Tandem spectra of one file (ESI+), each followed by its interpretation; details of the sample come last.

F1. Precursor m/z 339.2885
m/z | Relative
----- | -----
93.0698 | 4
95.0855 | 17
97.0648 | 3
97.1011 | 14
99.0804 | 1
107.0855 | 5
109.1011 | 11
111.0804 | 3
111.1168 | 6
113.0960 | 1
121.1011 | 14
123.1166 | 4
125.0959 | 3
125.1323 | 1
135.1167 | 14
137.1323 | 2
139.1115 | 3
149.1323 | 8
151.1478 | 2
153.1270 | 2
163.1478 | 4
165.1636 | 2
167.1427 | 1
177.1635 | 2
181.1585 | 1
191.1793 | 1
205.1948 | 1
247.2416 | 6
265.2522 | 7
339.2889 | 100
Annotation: Likely formula C21H40O4 ([M+H-H2O]+, ion C21H39O3+). Retention 3203 s.

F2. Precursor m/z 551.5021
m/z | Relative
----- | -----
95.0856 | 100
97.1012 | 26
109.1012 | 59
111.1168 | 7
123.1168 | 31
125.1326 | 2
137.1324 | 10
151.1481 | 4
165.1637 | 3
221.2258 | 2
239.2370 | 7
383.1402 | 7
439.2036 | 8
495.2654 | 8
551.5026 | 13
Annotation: Ion formula C35H67O4+; adduct and structure open. Class: Glycerolipids. Retention 3211 s.

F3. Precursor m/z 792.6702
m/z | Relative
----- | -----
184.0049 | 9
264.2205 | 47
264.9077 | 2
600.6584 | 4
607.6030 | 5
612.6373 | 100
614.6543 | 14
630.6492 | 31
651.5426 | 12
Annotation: Ion formula probably C48H90NO7+. A better scan would help confirm this. Retention 3251 s.

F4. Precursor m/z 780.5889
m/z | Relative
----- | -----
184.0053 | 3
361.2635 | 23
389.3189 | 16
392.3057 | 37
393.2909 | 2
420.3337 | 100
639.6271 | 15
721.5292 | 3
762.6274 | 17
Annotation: Ion formula probably C45H83NO7P+. A better scan would help confirm this. Retention 3265 s.

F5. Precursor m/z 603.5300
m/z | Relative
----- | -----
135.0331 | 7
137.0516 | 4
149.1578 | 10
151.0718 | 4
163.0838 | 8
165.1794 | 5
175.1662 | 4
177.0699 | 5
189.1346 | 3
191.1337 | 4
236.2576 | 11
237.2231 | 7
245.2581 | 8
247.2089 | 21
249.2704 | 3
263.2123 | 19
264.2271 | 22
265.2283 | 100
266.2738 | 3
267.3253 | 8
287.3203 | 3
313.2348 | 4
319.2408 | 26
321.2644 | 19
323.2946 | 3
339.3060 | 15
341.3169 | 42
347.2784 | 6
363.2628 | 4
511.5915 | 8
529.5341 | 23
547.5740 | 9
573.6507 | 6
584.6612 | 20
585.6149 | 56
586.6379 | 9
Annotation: Ion formula C39H71O4+; adduct and structure open. A better scan would help confirm this. Much of the strong signal is not assigned to this ion. Retention 3276 s.

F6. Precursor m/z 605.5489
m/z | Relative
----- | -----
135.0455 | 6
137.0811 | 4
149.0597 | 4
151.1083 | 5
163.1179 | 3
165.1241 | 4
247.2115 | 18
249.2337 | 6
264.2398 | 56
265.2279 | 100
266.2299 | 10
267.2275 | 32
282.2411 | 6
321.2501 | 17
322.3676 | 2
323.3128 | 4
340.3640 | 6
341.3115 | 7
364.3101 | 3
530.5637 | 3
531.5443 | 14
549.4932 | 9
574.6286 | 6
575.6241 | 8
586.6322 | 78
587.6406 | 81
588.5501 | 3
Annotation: Ion formula C39H73O4+; adduct and structure open. A better scan would help confirm this. Much of the strong signal is not assigned to this ion. Retention 3286 s.

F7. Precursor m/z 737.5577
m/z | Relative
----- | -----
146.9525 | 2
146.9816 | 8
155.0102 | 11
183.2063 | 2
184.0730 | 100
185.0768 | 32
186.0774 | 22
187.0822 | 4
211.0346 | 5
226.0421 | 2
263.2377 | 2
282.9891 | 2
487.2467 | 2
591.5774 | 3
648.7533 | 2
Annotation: Probably SM 37:5;O2, C42H77N2O6P, as [M+H]+. Retention 3320 s.

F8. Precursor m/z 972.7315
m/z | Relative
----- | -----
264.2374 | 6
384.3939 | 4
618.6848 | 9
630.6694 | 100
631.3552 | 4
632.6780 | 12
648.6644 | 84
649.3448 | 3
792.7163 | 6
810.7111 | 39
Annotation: Likely formula C54H101NO13 ([M+H]+, ion C54H102NO13+). Class: Sphingolipids. A better scan would help confirm this. Retention 3333 s.

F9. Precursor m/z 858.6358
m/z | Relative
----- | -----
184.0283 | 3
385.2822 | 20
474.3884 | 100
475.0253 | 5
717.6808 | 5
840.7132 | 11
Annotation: Ion formula C51H89NO7P+; adduct and structure open. A better scan would help confirm this. Retention 3337 s.

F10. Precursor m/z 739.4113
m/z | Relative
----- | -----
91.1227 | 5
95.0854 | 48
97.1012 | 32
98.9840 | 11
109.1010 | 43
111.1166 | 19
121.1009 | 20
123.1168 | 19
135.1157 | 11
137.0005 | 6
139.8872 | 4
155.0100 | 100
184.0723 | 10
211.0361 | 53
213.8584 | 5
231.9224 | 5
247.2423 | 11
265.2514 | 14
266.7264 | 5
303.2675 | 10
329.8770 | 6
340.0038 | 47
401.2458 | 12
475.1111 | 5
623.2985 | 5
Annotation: Small ions: 109.1010 C8H13+, 97.1012 C7H13+, 95.0854 C7H11+. Retention 3369 s.

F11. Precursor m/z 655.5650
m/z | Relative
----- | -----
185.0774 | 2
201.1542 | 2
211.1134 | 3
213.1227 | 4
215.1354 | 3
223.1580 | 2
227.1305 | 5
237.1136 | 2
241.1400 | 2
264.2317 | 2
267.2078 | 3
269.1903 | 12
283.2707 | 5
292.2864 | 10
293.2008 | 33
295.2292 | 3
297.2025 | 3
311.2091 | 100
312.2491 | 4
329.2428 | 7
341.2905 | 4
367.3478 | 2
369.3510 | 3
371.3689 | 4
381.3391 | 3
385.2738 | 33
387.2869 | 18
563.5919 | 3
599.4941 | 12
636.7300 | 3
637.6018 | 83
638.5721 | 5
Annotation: Ion formula C43H75O4+; adduct and structure open. A better scan would help confirm this. Much of the strong signal is not assigned to this ion. Retention 3378 s.

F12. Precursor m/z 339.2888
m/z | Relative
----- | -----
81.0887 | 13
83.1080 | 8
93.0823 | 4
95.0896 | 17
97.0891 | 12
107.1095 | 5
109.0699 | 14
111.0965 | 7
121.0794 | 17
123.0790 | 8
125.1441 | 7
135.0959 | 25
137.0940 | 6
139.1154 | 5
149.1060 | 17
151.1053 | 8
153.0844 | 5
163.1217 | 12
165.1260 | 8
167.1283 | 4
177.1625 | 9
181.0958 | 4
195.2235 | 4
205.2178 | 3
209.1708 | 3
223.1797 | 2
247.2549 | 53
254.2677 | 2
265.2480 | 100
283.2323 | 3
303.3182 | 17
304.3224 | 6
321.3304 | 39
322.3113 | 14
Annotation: Ion formula C21H39O3+; adduct and structure open. A better scan would help confirm this. Much of the strong signal is not assigned to this ion. Retention 3379 s.

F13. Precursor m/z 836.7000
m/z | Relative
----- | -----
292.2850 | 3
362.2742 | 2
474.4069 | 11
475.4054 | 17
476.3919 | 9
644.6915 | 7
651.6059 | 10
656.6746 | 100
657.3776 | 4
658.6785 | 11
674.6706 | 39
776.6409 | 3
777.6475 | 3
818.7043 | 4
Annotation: Ion formula C50H94NO8+; adduct and structure open. A better scan would help confirm this. Retention 3387 s.

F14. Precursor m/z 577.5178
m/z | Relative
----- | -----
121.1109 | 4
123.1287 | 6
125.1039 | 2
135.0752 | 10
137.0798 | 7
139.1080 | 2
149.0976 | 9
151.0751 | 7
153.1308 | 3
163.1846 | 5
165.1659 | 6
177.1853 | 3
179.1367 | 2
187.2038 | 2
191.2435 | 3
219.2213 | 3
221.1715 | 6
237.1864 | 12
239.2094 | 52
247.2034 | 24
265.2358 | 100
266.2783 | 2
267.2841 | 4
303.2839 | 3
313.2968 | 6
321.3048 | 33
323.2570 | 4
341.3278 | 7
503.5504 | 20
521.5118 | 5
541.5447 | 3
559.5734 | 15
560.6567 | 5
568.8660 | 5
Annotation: Ion formula C37H69O4+; adduct and structure open. A better scan would help confirm this. Much of the strong signal is not assigned to this ion. Retention 3388 s.

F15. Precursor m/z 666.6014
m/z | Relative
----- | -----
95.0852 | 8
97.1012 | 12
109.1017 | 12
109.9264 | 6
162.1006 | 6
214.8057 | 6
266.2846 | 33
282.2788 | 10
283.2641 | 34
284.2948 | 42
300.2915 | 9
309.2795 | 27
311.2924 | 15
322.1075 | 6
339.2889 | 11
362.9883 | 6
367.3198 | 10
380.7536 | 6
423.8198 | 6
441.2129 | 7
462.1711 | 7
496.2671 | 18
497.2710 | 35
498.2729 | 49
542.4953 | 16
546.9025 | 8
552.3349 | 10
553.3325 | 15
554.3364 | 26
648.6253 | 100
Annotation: Ion formula probably C41H80NO5+. A better scan would help confirm this. Much of the strong signal is not assigned to this ion. Retention 3410 s.

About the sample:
Source: Homo sapiens
Acquired on: LTQ Orbitrap Velos
Study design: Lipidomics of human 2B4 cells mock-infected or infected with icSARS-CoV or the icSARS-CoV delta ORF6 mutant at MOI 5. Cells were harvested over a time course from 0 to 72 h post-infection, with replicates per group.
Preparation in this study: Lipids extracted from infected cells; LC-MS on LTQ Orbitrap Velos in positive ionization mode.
Dose: MOI 5
Method: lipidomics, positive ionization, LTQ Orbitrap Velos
Material: cells
Time: 72 h post-infection
Treatment: mock infection
Strain: 2B4
Dataset: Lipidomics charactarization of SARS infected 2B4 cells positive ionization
